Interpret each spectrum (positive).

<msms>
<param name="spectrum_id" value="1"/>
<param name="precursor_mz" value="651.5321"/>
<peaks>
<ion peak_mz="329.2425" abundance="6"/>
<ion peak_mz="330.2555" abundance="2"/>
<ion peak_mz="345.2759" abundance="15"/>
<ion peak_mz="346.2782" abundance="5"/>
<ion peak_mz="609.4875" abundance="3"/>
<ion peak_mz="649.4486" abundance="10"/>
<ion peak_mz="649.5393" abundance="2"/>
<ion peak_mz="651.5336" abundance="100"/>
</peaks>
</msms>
Best ion formula, uncertain: C41H72NaO4+. Another ion of the same compound would help confirm this. Retention time: 532 s.

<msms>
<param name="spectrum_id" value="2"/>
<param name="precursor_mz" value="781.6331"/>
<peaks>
<ion peak_mz="475.3770" abundance="1" ann="C30H51O4+"/>
<ion peak_mz="569.4538" abundance="14" ann="C37H61O4+"/>
<ion peak_mz="570.4596" abundance="8"/>
<ion peak_mz="571.4547" abundance="1"/>
<ion peak_mz="583.4702" abundance="14" ann="C38H63O4+"/>
<ion peak_mz="584.4778" abundance="4" ann="C38H64O4+•"/>
<ion peak_mz="779.6090" abundance="3"/>
<ion peak_mz="781.6345" abundance="100" ann="C50H85O6+ precursor"/>
</peaks>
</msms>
Best ion formula, uncertain: C50H85O6+. Retention time: 570 s.

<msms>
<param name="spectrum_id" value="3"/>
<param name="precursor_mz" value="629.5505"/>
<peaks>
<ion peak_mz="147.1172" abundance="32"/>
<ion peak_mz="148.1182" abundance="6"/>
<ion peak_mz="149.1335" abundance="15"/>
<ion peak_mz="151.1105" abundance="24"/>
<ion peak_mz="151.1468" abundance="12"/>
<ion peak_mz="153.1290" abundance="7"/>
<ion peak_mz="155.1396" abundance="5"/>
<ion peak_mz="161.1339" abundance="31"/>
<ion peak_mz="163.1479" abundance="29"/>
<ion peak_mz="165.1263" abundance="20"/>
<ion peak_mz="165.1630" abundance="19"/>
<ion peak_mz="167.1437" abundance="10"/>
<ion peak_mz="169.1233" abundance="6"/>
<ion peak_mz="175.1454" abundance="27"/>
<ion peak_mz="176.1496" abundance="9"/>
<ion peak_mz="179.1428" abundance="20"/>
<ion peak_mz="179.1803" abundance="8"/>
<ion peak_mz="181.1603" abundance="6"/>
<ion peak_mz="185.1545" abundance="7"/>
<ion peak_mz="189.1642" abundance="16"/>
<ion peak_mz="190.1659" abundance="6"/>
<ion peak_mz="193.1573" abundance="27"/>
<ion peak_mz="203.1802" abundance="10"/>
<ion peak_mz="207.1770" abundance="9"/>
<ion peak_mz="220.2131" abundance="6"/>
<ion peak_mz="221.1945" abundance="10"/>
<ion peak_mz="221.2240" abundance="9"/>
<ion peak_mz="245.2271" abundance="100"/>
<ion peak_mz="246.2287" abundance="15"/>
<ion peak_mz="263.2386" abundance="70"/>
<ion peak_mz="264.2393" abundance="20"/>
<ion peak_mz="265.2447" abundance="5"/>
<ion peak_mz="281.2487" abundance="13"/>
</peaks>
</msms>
Best ion formula, uncertain: C41H73O4+. Retention time: 532 s.

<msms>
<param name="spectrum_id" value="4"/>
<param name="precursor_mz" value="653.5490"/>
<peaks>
<ion peak_mz="329.2472" abundance="11" ann="C22H33O2+"/>
<ion peak_mz="330.2479" abundance="2"/>
<ion peak_mz="331.2458" abundance="1"/>
<ion peak_mz="347.2924" abundance="9"/>
<ion peak_mz="348.2907" abundance="2"/>
<ion peak_mz="611.4952" abundance="2"/>
<ion peak_mz="650.4576" abundance="2"/>
<ion peak_mz="651.4626" abundance="1"/>
<ion peak_mz="653.5496" abundance="100" ann="C41H74NaO4+ precursor"/>
</peaks>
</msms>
[M+Na]+ of C41H74O4; a weak lead is CCCCCC=CCC=CCCCCC=CCCCCCCCC(=O)OC(CCCCCCCCCCCCCCC)C(=O)O or something close to it. Another ion of the same compound would help confirm this. Retention time: 564 s.

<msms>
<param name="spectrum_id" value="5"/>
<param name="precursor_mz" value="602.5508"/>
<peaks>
<ion peak_mz="296.2939" abundance="100" ann="C19H38NO+"/>
<ion peak_mz="297.2971" abundance="25"/>
<ion peak_mz="298.3033" abundance="5"/>
<ion peak_mz="314.3054" abundance="21" ann="C19H40NO2+"/>
<ion peak_mz="315.3043" abundance="5" ann="C23H39+"/>
<ion peak_mz="350.3404" abundance="7" ann="C23H44NO+"/>
</peaks>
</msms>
Best ion formula, uncertain: C39H72NO3+. Retention time: 516 s.

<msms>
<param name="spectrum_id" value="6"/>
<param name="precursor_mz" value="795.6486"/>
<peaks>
<ion peak_mz="489.3910" abundance="10" ann="C31H53O4+"/>
<ion peak_mz="583.4700" abundance="17" ann="C38H63O4+"/>
<ion peak_mz="584.4728" abundance="10"/>
<ion peak_mz="611.5032" abundance="7" ann="C40H67O4+"/>
<ion peak_mz="793.6364" abundance="3"/>
<ion peak_mz="795.6487" abundance="100" ann="C51H87O6+ precursor"/>
</peaks>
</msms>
Best ion formula, uncertain: C51H87O6+. Retention time: 596 s.

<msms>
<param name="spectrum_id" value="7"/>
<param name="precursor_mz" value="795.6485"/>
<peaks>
<ion peak_mz="329.2436" abundance="1"/>
<ion peak_mz="489.3932" abundance="6" ann="C31H53O4+"/>
<ion peak_mz="490.4005" abundance="3" ann="C31H54O4+•"/>
<ion peak_mz="527.4046" abundance="3"/>
<ion peak_mz="528.4147" abundance="2" ann="C34H56O4+•"/>
<ion peak_mz="541.4220" abundance="3" ann="C35H57O4+"/>
<ion peak_mz="583.4086" abundance="1"/>
<ion peak_mz="583.4685" abundance="4" ann="C38H63O4+"/>
<ion peak_mz="584.4714" abundance="3"/>
<ion peak_mz="585.4882" abundance="1" ann="C38H65O4+"/>
<ion peak_mz="597.4903" abundance="2"/>
<ion peak_mz="598.4856" abundance="1"/>
<ion peak_mz="795.6496" abundance="100" ann="C51H87O6+ precursor"/>
</peaks>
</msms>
Best ion formula, uncertain: C51H87O6+. Retention time: 660 s.

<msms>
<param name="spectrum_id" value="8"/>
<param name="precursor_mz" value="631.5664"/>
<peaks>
<ion peak_mz="149.1323" abundance="29"/>
<ion peak_mz="150.1348" abundance="5"/>
<ion peak_mz="151.1465" abundance="12"/>
<ion peak_mz="153.1270" abundance="26" ann="C10H17O+"/>
<ion peak_mz="157.1207" abundance="11"/>
<ion peak_mz="163.1477" abundance="28"/>
<ion peak_mz="165.1626" abundance="6" ann="C12H21+"/>
<ion peak_mz="167.1425" abundance="15" ann="C11H19O+"/>
<ion peak_mz="168.1452" abundance="5"/>
<ion peak_mz="171.1368" abundance="9" ann="C10H19O2+"/>
<ion peak_mz="177.1623" abundance="15"/>
<ion peak_mz="181.1619" abundance="14"/>
<ion peak_mz="185.1546" abundance="8"/>
<ion peak_mz="191.1798" abundance="10" ann="C14H23+"/>
<ion peak_mz="195.1731" abundance="18" ann="C13H23O+"/>
<ion peak_mz="199.1687" abundance="9" ann="C12H23O2+"/>
<ion peak_mz="205.1947" abundance="13" ann="C15H25+"/>
<ion peak_mz="213.1846" abundance="11" ann="C13H25O2+"/>
<ion peak_mz="223.2062" abundance="9"/>
<ion peak_mz="223.2451" abundance="6"/>
<ion peak_mz="227.2022" abundance="6"/>
<ion peak_mz="247.2429" abundance="83"/>
<ion peak_mz="248.2471" abundance="12"/>
<ion peak_mz="265.2520" abundance="100" ann="C18H33O+"/>
<ion peak_mz="266.2549" abundance="22"/>
<ion peak_mz="283.2630" abundance="53" ann="C18H35O2+"/>
<ion peak_mz="284.2654" abundance="8"/>
<ion peak_mz="307.2600" abundance="6"/>
</peaks>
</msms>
Best ion formula, uncertain: C41H75O4+. Retention time: 565 s.

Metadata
MS platform: maXis
Study design: Synthetic mixtures of acyl esters were made by esterification with fatty acids of different chain lengths and analysed by LC-MS/MS to create reference MS/MS spectra. These spectra support reverse metabolomics searches of public data. No biological comparison is designed.
This injection: run type: standard; material: synthetic acyl ester mixture with fatty acid C20:3; method: LC-MS/MS, maXis Q-ToF, positive mode
Study: Synthetic mixtures of acyl esters
